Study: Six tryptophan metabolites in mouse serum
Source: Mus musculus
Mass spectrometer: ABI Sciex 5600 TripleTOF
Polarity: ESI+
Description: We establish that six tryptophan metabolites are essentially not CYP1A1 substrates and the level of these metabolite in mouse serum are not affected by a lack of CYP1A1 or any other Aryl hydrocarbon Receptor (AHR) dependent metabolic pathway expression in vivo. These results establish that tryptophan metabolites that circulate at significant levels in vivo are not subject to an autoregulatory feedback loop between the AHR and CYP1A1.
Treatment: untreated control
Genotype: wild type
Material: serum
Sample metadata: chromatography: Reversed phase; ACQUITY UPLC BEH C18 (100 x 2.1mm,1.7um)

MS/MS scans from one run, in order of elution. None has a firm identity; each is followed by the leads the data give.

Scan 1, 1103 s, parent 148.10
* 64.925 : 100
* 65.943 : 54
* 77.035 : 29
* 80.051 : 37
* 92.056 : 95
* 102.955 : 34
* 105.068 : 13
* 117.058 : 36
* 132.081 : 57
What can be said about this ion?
Likely inorganic or metal-containing ion. This scan alone may not settle the call. (p = 0.78)

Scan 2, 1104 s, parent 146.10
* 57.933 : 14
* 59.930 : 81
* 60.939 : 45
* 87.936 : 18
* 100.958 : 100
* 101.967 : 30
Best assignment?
Likely inorganic or metal-containing ion. (p = 0.80)

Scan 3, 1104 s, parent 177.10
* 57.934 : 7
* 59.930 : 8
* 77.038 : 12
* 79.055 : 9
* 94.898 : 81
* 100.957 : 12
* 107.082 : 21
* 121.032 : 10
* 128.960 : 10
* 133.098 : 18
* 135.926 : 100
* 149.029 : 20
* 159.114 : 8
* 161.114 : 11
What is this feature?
Unassigned.

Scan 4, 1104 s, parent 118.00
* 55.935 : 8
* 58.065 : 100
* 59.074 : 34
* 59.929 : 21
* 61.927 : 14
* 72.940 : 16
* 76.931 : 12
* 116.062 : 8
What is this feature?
Likely inorganic or metal-containing ion. This scan alone may not settle the call. (p = 0.78)

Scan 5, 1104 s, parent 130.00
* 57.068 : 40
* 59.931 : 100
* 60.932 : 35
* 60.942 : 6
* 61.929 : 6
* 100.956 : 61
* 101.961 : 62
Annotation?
Likely inorganic or metal-containing ion. (p = 0.80)

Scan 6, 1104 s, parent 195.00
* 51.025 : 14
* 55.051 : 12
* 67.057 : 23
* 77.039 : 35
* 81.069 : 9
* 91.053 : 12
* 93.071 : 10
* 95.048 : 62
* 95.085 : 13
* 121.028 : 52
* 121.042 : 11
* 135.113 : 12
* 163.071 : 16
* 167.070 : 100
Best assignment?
Unassigned.

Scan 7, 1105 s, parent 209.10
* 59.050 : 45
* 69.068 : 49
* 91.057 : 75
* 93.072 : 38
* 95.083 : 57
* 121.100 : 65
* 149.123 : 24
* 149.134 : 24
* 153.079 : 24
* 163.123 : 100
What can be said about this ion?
Likely inorganic or metal-containing ion. This scan alone may not settle the call. (p = 0.78)

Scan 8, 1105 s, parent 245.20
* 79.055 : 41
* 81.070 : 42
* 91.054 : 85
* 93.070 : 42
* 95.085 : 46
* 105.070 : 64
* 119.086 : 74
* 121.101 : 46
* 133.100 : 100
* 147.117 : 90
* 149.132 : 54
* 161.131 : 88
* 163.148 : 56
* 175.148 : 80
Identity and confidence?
Likely inorganic or metal-containing ion. This scan alone may not settle the call. (p = 0.78)

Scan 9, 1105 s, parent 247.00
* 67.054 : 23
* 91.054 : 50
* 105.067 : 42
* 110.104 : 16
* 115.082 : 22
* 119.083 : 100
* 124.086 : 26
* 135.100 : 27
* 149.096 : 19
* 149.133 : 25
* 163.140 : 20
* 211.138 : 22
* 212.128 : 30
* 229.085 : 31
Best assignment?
Likely inorganic or metal-containing ion. This scan alone may not settle the call. (p = 0.78)

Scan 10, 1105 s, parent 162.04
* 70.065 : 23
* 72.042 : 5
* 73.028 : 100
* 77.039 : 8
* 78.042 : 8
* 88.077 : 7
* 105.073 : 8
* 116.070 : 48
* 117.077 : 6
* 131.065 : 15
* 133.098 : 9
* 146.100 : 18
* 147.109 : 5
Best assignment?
Not annotated.

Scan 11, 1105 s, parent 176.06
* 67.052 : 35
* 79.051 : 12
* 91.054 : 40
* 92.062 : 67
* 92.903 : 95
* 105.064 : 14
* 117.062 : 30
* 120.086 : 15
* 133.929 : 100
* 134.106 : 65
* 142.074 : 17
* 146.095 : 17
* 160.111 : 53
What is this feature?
Likely inorganic or metal-containing ion. This scan alone may not settle the call. (p = 0.78)

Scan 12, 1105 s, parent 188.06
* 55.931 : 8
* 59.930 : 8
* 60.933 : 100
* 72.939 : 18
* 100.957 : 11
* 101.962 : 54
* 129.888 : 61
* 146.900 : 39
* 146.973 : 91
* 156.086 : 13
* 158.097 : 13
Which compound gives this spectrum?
Likely inorganic or metal-containing ion. (p = 0.80)

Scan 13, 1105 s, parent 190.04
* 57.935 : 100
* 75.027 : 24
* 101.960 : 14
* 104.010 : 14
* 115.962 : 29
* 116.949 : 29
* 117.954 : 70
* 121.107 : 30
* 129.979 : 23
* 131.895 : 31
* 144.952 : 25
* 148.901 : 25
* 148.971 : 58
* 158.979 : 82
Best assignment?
Likely inorganic or metal-containing ion. This scan alone may not settle the call. (p = 0.78)

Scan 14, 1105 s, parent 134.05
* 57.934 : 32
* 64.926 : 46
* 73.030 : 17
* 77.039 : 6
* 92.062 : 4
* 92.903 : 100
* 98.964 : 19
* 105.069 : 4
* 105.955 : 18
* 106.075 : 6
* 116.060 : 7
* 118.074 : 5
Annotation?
Likely inorganic or metal-containing ion. (p = 0.80)

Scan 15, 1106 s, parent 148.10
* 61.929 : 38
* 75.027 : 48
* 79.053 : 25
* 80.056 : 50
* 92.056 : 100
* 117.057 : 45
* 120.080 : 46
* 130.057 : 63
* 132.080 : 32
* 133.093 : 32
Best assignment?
Likely inorganic or metal-containing ion. This scan alone may not settle the call. (p = 0.78)

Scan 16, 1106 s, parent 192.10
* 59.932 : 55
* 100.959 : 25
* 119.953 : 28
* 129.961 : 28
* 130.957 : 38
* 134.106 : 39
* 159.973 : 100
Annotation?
Likely inorganic or metal-containing ion. This scan alone may not settle the call. (p = 0.78)

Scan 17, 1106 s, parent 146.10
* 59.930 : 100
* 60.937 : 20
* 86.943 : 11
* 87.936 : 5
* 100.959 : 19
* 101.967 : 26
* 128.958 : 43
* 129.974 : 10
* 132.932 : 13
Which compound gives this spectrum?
Likely inorganic or metal-containing ion. (p = 0.80)

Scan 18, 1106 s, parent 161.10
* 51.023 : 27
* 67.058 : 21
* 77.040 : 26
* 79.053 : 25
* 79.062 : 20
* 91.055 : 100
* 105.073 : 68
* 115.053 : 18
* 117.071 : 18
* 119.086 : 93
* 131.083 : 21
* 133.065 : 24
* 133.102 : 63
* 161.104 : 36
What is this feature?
No confident match or formula.

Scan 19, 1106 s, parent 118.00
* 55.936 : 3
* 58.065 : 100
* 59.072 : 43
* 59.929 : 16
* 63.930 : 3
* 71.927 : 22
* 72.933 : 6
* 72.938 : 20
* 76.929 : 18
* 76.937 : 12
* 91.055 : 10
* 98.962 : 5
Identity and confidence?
Likely inorganic or metal-containing ion. This scan alone may not settle the call. (p = 0.78)

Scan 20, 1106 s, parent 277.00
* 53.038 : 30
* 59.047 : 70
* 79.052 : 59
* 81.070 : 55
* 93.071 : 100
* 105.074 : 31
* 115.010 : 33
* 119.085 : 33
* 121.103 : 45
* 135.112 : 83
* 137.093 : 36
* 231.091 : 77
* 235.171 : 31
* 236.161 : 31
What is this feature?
Unknown.

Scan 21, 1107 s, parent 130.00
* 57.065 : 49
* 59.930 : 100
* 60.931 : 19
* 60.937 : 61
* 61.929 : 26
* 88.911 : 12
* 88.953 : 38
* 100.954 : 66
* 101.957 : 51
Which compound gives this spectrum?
Likely inorganic or metal-containing ion. (p = 0.80)

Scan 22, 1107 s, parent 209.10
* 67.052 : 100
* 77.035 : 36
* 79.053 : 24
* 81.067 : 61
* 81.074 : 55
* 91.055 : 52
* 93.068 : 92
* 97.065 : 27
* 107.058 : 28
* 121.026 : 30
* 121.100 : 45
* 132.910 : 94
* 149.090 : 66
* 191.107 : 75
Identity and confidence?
Likely inorganic or metal-containing ion. This scan alone may not settle the call. (p = 0.78)

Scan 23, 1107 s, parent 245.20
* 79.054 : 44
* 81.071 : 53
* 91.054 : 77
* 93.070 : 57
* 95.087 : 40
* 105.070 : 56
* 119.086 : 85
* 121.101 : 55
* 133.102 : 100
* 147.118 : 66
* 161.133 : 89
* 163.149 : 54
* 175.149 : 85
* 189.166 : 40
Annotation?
Likely inorganic or metal-containing ion. This scan alone may not settle the call. (p = 0.78)

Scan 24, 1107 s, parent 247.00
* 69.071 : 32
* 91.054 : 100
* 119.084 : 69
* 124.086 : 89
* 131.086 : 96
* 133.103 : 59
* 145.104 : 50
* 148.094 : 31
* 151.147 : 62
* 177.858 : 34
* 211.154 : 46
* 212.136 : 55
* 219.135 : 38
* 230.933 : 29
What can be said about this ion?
Likely inorganic or metal-containing ion. This scan alone may not settle the call. (p = 0.78)

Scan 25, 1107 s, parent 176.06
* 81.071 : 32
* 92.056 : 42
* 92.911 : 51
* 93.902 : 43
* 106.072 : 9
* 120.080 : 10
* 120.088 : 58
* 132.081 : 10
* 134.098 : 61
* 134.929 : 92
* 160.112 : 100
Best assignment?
Likely inorganic or metal-containing ion. This scan alone may not settle the call. (p = 0.78)

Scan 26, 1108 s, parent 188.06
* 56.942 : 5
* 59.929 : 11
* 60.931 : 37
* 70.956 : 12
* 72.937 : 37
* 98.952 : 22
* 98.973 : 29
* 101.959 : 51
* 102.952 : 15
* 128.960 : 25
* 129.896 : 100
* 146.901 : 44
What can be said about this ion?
Likely inorganic or metal-containing ion. This scan alone may not settle the call. (p = 0.78)

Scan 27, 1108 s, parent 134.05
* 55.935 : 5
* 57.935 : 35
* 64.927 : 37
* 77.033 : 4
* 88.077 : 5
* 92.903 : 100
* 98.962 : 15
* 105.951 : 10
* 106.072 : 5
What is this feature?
Likely inorganic or metal-containing ion. (p = 0.80)

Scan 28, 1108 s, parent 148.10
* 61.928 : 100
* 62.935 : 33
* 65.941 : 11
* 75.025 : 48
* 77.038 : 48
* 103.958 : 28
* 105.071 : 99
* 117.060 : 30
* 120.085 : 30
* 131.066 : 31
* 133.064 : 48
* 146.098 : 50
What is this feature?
Likely inorganic or metal-containing ion. This scan alone may not settle the call. (p = 0.78)

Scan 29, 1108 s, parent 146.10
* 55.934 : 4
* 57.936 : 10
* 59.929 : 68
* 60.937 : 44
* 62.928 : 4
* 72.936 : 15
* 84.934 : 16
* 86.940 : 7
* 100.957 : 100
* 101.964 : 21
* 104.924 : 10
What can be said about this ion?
Likely inorganic or metal-containing ion. (p = 0.80)
